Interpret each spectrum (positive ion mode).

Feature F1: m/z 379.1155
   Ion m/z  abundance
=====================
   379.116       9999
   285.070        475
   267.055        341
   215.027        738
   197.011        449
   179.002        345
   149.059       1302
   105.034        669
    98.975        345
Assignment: Tentative composition C20H20NaO6+. This scan alone may not settle the call. Eluted at 337 s.

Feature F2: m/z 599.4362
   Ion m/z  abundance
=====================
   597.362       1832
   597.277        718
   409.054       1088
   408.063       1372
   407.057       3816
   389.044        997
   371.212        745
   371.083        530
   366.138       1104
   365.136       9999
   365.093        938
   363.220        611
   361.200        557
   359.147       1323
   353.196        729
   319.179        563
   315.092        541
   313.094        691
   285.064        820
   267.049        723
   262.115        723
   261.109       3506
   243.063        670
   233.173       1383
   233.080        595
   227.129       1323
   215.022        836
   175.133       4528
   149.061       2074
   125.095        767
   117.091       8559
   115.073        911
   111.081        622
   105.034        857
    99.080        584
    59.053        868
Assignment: Tentative composition C30H63O11+. This scan alone may not settle the call. Much of the strong signal is not assigned to this ion. Eluted at 337 s.

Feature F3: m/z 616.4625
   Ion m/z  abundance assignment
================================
   616.460        479 C30H66NO11+ (precursor)
   614.349        479
   614.303        731
   613.806        634
   613.304       2217
   558.015        619
   554.263        484
   553.261        948
   540.008       2293
   493.233        542
   477.993        963
   475.995       1094
   455.987        639
   381.131        629
   379.113       1070
   375.211        566
   365.136        605
   338.107       1350
   337.106       4587
   335.222        484 C20H31O4+
   305.140        537
   304.124        721
   303.119       4084
   261.112        953 C15H17O4+
   233.176       3020 C12H25O4+
   227.128        808 C12H19O4+
   176.136        542
   175.134       5942 C9H19O3+
   159.115        518  C12H15+
   157.124        557 C9H17O2+
   149.060        992  C9H9O2+
   135.098        586
   131.071       1564 C6H11O3+
   117.091       9999 C6H13O2+
   115.077        668 C6H11O2+
    99.081        654  C6H11O+
Assignment: Tentative composition C30H66NO11+. Another ion of the same compound would help confirm this. Eluted at 338 s.

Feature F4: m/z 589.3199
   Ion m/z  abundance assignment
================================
   587.356       1206
   587.323        775
   571.303       1199
   553.301        782 C29H45O10+
   535.292        738 C29H43O9+
   415.230       2639 C21H35O8+
   401.218       3676 C20H33O8+
   397.219       1798 C21H33O7+
   383.205       2763 C20H31O7+
   381.134       1345
   379.115       4399
   371.211       1974 C19H31O7+
   369.197       1243
   353.195       1228 C19H29O6+
   351.215       1827 C20H31O5+
   349.197       1250
   337.104       2470
   285.061        899 C12H13O8+
   261.107       3340
   245.137       2712 C12H21O5+
   233.078       3296
   228.130       1001
   227.127       9999 C12H19O4+
   213.113       3676 C11H17O4+
   189.112       6337 C9H17O4+
   175.097        972 C8H15O4+
   171.101       3288 C9H15O3+
   157.083       1235
   149.065        768
   139.113        965  C9H15O+
   133.088       1374 C6H13O3+
   125.094       3034
   111.081       1279  C7H11O+
   107.083       1286
   105.034        833   C7H5O+
    97.102        950   C7H13+
Assignment: Tentative composition C29H49O12+. Eluted at 340 s.

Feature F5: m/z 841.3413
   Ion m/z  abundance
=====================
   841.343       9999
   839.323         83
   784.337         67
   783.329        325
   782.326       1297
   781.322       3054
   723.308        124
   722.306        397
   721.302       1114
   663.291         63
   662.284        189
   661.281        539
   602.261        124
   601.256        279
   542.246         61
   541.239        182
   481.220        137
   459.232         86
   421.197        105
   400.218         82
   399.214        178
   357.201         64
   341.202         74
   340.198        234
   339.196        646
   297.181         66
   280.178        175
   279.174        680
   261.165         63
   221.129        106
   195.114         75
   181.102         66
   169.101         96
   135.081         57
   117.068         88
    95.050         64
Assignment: Mass differences fit C2H4O2 to 781.322, C6H12O6 to 661.281. Eluted at 341 s.

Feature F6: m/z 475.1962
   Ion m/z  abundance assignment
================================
   473.297       1229
   473.250        621
   416.183        447
   415.186       2203
   362.130        451
   361.127       1582 C19H21O7+
   359.123        465
   355.167       2329
   299.104        599
   297.137        451
   295.118        411 C15H19O6+
   285.060        456 C12H13O8+
   275.120        626
   267.049        532 C12H11O7+
   263.083        787
   262.111        760
   261.109        854
   257.098       1828 C19H13O+
   233.080        514 C13H13O4+
   227.128        465 C12H19O4+
   223.094        604 C12H15O4+
   215.023        559
   193.085        478 C11H13O3+
   164.078       1560
   163.111        514 C11H15O+
   163.075       9999 C10H11O2+
   161.036       1770
   159.063        510
   150.065        702
   149.060       9018  C9H9O2+
   149.023       3178  C8H5O3+
   125.098        384
   117.091        375
   106.038        671
   105.033       3872   C7H5O+
    89.061        563  C4H9O2+
Assignment: C25H31O9+; most likely C25H30O9 as [M+H]+. No structure assigned. Class: Benzene and substituted derivatives. Another ion of the same compound would help confirm this. Eluted at 343 s.

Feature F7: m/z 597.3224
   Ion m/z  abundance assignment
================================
   597.322       9999 C29H50NaO11+ (precursor)
   595.342       2595
   439.222        323 C19H35O11+
   438.217        249
   437.213        829 C21H34NaO8+
   410.215        503
   409.216       2124 C20H34NaO7+
   409.049        290
   407.055       1675
   397.217        186 C19H34NaO7+
   389.043        261
   387.234        315 C18H36NaO7+
   387.172        221
   373.155        176
   369.197        165
   365.140        183 C13H26NaO10+
   353.193        160
   351.210        308
   337.105        409
   317.159        170
   301.088        160
   285.108        226
   285.067        212
   283.152        252
   267.052        282 C12H11O7+
   261.111        184
   228.129        162
   227.127        669
   211.093        423 C9H16NaO4+
   189.110        362 C9H17O4+
   171.101        169
   163.074        184
   157.121        251 C9H17O2+
   149.059        223
   125.094        247 C6H14NaO+
    97.099        164
Assignment: The ion is C29H50NaO11+. Class: Glycerolipids. This scan alone may not settle the call. Eluted at 344 s.

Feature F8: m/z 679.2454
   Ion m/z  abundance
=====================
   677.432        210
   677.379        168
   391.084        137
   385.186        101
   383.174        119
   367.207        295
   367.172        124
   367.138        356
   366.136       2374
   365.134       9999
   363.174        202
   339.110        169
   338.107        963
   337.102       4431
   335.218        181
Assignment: Tentative formulas, best first: C29H43O18+, score 0.48. Eluted at 346 s.

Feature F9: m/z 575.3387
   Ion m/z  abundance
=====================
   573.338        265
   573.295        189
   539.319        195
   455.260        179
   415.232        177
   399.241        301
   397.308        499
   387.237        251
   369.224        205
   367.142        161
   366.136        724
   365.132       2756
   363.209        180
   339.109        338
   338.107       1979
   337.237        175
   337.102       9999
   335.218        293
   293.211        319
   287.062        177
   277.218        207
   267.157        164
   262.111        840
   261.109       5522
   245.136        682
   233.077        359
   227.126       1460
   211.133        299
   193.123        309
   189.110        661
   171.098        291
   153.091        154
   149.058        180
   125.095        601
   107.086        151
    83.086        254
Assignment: Tentative composition C29H51O11+. Much of the strong signal is not assigned to this ion. Eluted at 346 s.

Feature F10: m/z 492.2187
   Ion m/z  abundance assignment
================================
   490.275        493
   490.215        405
   489.282       1178
   375.136       2013
   334.097        472
   305.137        477 C17H21O5+
   295.121        571
   285.066        586
   277.066       5390
   267.056        913
   261.107        503
   249.113        503 C14H17O4+
   243.055        420
   233.074        446
   215.022       1199
   197.013        705
   178.999        472
   164.078       1147
   163.112        399
   163.075       9999 C10H11O2+
   149.060       1837  C9H9O2+
   149.022       3523  C8H5O3+
   145.103        415  C11H13+
   133.101        472  C10H13+
   131.087        415  C10H11+
   129.052       3010
   105.033       2785   C7H5O+
    89.060        451  C4H9O2+
Assignment: Tentative composition C25H34NO9+. Another ion of the same compound would help confirm this. Eluted at 347 s.

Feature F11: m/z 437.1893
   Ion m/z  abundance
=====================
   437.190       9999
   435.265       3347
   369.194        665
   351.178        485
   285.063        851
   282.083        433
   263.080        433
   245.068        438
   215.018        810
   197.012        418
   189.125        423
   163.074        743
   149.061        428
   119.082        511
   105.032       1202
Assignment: Tentative composition C24H30NaO6+. This scan alone may not settle the call. Eluted at 349 s.

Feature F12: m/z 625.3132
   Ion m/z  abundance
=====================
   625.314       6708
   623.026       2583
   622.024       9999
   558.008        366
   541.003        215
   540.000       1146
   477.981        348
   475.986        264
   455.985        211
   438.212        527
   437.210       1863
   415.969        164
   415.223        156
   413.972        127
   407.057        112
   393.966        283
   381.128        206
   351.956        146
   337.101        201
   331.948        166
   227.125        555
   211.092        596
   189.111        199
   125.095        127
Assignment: Tentative composition C30H50NaO12+. This scan alone may not settle the call. Much of the strong signal is not assigned to this ion. Eluted at 350 s.

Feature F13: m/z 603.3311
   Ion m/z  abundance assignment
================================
   601.366        330
   586.328        336
   585.321       1512 C30H49O11+
   568.311        584
   567.309       1008
   550.299        249
   549.300        429
   416.232       1446
   415.229       5327 C21H35O8+
   409.051        557
   401.208        232
   398.221        898
   397.218       5629 C21H33O7+
   379.206        920
   366.136       1084
   365.132       3776
   305.170        267
   262.113        216
   261.107       1449
   245.137       1010 C12H21O5+
   228.129       1109
   227.126       9999 C12H19O4+
   213.113        224
   190.115        605
   189.110       4877 C9H17O4+
   172.104        277
   171.100       2546 C9H15O3+
   154.094        253
   153.089       1380
   143.104        334
   135.079        289
   126.098        396
   125.095       3259  C8H13O+
   107.083        393
    97.101       1140   C7H13+
    83.084        230
Assignment: Tentative composition C30H51O12+. Another ion of the same compound would help confirm this. Eluted at 350 s.

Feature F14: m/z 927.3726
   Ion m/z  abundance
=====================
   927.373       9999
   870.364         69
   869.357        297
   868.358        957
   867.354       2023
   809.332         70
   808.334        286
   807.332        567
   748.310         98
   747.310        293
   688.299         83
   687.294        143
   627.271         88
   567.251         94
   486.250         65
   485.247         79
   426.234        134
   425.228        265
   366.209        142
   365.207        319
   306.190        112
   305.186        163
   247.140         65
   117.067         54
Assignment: Mass differences fit C2H4O2 to 867.354, C6H12O6 to 747.310. Eluted at 351 s.

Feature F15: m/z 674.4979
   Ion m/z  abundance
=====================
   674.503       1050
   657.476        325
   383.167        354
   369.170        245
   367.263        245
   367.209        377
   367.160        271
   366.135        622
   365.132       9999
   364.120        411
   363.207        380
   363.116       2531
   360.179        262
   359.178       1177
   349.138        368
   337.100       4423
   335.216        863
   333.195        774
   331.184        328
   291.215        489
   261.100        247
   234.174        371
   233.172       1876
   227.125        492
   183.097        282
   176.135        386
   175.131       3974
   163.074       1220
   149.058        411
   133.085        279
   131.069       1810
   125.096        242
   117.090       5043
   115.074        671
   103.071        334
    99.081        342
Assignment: Tentative composition C33H72NO12+. Eluted at 356 s.

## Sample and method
Organism or sample type: Homo sapiens
Instrument: maXis
Preparation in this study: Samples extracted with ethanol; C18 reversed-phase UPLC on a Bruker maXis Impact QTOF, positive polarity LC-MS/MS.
Clinical group: healthy late preterm infant
Method: C18 RP-UPLC maXis Impact positive mode
Material: oral cavity swab
Keywords: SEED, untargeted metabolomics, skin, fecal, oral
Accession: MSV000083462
